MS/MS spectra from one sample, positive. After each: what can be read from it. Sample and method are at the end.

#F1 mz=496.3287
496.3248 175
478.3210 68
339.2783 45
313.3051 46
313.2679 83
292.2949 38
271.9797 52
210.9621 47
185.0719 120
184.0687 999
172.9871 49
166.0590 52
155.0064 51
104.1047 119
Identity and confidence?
Ion formula probably C27H46NO7+. The call may need more than this one scan. Some main peaks are unassigned, so the spectrum may be mixed. Retention 377 s.

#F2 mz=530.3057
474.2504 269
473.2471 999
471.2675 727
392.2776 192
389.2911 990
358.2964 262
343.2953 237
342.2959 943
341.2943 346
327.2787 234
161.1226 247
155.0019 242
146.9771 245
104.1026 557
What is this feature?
No confident match or formula. Retention 382 s.

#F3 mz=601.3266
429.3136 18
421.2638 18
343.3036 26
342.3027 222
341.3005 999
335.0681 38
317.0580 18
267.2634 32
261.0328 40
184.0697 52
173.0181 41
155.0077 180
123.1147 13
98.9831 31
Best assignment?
A weak lead: LPI 18:0, C27H53O12P, [M+H]+. Confidence 0.59. Retention 385 s.
Peak assignments: 341.3005: C21H41O3+

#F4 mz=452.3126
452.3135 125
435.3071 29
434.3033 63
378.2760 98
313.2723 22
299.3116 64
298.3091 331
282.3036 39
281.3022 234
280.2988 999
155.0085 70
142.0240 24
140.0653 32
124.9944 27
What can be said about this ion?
A weak lead: LPE O-17:1, C22H46NO6P, [M+H]+. Confidence 0.61. Retention 386 s.
Peak assignments: 155.0085: C3H8O5P+; 280.2988: C19H38N+ (C3H9O6P lost); 298.3091: C19H40NO+ (C3H7O5P lost); 378.2760: C19H41NO4P+ (C3H6O2 lost); 434.3033: C22H45NO5P+ (H2O lost); 452.3135: C22H47NO6P+ (precursor)

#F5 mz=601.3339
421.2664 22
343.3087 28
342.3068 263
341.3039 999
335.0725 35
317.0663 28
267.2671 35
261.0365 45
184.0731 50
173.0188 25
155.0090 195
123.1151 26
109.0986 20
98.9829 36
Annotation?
A weak lead: LPI 18:0, C27H53O12P, [M+H]+. Confidence 0.64. Retention 386 s.
Peak assignments: 155.0090: C3H8O5P+; 341.3039: C21H41O3+

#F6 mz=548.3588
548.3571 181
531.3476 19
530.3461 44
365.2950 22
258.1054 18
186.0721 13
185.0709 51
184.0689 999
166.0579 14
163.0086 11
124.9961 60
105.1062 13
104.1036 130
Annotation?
Ion formula probably C26H54NNaO7P+. What was isolated is the M+2 isotope of that ion. Confidence 0.84. Retention 387 s.

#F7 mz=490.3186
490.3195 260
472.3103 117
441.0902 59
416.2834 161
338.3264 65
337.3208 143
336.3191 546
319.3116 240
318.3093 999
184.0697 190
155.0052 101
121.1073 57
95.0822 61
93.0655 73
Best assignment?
Not annotated. Retention 400 s.

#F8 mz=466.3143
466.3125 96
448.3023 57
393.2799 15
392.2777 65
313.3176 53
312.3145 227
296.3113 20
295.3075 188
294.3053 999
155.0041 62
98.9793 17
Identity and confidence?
Ion formula probably C26H44NO6+. Possibly formed in the source. Some main peaks are unassigned, so the spectrum may be mixed. Retention 420 s.

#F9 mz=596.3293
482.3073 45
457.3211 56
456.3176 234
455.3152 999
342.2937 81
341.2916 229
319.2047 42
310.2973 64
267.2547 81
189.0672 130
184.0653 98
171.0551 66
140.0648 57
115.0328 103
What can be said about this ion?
C31H51NO8P+; most likely C31H50NO8P as [M+H]+. No structure assigned. This scan alone may not settle the call. Confidence 0.70. Retention 424 s.
Peak assignments: 189.0672: C8H14O3P+; 319.2047: C23H27O+; 455.3152: C29H43O4+ (C2H8NO4P lost)

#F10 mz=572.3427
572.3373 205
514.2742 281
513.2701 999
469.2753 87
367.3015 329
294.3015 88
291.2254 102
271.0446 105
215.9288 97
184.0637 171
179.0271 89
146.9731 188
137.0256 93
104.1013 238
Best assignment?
Precursor loses C3H9N to 513.2701. Retention 424 s.

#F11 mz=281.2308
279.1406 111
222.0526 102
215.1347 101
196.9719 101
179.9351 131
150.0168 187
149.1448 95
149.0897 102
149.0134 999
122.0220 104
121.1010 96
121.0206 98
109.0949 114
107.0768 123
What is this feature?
Small ions: 121.1010 C9H13+. Retention 439 s.

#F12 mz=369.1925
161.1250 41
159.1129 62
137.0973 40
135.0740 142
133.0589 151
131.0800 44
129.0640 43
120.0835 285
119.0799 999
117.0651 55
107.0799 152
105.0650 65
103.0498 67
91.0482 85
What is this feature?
Small ions: 119.0799 C4H11N2O2+, 107.0799 C3H11N2O2+. Retention 439 s.

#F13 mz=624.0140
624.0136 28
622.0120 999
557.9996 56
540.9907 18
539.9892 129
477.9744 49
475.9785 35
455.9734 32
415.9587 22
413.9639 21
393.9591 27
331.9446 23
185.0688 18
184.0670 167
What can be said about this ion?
Likely inorganic or metal-containing ion. Confidence 0.80. Retention 442 s.

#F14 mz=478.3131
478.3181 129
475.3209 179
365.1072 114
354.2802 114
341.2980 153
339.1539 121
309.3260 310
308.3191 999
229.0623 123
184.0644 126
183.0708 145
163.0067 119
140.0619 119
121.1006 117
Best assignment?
Small ions: 121.1006 C9H13+. Retention 451 s.

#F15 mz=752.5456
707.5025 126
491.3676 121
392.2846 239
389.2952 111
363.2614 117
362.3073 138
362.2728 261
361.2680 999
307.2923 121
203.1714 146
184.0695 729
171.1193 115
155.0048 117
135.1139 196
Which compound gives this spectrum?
Not annotated. Retention 453 s.

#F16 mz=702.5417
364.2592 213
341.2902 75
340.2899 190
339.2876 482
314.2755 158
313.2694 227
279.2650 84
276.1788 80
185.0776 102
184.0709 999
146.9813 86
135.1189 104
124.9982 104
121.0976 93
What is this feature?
C39H77NO7P+; most likely C39H76NO7P as [M+H]+. No structure assigned. Class: Glycerophospholipids. Confidence 0.76. Retention 455 s.
Peak assignments: 124.9982: C2H6O4P+; 279.2650: C19H35O+; 313.2694: C19H37O3+; 339.2876: C21H39O3+

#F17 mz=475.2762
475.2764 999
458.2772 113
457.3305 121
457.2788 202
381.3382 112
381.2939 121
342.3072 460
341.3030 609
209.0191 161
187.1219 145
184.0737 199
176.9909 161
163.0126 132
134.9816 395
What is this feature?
Unassigned. Retention 456 s.

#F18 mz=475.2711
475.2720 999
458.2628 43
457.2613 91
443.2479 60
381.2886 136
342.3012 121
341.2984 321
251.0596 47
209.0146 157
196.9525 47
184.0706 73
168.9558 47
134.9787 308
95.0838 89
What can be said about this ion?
Precursor loses H2O to 457.2613. Retention 458 s.

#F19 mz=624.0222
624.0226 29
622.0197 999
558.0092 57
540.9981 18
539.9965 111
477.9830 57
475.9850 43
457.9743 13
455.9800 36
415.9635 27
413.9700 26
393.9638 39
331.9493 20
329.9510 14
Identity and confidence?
Likely inorganic or metal-containing ion. This scan alone may not settle the call. Confidence 0.74. Retention 469 s.

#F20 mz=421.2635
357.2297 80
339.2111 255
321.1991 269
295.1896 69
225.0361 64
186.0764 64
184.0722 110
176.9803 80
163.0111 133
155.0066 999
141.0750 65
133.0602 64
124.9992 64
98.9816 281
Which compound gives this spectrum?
Small ions: 141.0750 C5H9N4O+. Retention 483 s.

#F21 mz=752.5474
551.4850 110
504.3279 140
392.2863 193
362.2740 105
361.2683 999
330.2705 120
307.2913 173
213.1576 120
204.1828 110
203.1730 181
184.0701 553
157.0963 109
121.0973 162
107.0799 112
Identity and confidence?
Ion formula probably C41H80NNaO7P+. This ion alone may not settle the call. Confidence 0.73. Retention 484 s.
Peak assignments: 361.2683: C21H38NaO3+

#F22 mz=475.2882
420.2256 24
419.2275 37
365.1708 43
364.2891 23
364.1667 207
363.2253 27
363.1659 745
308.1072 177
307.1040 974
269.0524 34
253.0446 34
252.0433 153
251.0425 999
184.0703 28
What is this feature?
Ion formula probably C28H40N2NaO3+. This scan alone may not settle the call. Confidence 0.53. Retention 489 s.
Peak assignments: 307.1040: C16H16N2NaO3+ (C12H24 lost); 363.1659: C20H24N2NaO3+ (C8H16 lost)

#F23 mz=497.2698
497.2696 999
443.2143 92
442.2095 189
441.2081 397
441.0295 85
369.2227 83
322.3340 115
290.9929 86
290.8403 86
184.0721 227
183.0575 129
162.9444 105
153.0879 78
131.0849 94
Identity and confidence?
Precursor loses C4H8 to 441.2081. Small ions: 131.0849 C10H11+. Retention 490 s.

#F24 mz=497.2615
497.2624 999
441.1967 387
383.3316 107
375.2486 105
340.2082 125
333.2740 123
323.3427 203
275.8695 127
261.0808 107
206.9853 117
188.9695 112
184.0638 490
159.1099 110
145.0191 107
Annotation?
Ion formula probably C24H43NaO7P+. This ion alone may not settle the call. Retention 491 s.

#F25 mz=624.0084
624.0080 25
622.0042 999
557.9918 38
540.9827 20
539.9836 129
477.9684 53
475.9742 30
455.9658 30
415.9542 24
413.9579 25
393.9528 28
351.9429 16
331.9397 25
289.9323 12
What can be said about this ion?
Likely inorganic or metal-containing ion. Confidence 0.80. Retention 496 s.

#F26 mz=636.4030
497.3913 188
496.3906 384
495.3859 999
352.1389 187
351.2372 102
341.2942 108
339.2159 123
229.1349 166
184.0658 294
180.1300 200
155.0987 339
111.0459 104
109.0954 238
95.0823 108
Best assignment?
Ion formula probably C35H59NO7P+. Retention 503 s.

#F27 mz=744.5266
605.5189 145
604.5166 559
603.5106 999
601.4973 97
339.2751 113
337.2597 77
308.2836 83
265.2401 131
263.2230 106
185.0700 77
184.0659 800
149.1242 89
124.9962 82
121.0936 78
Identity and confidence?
Precursor loses C2H8NO4P to 603.5106. Retention 504 s.

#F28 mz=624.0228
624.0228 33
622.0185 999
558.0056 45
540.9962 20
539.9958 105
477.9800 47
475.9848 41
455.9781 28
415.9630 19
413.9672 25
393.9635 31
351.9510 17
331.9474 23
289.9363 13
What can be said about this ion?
Likely inorganic or metal-containing ion. This scan alone may not settle the call. Confidence 0.78. Retention 509 s.

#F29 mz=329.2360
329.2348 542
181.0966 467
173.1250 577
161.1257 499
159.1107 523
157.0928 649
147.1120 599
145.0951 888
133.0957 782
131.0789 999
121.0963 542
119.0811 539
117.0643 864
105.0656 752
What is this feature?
Small ions: 117.0643 C4H9N2O2+. Retention 510 s.

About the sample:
Species: Homo sapiens
MS platform: maXis
Study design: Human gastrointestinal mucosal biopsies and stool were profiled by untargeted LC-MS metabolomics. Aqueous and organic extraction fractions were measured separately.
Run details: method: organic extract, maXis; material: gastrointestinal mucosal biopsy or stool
Title: Human dataset
Tags: Human, Gastrointestinal tract
Repository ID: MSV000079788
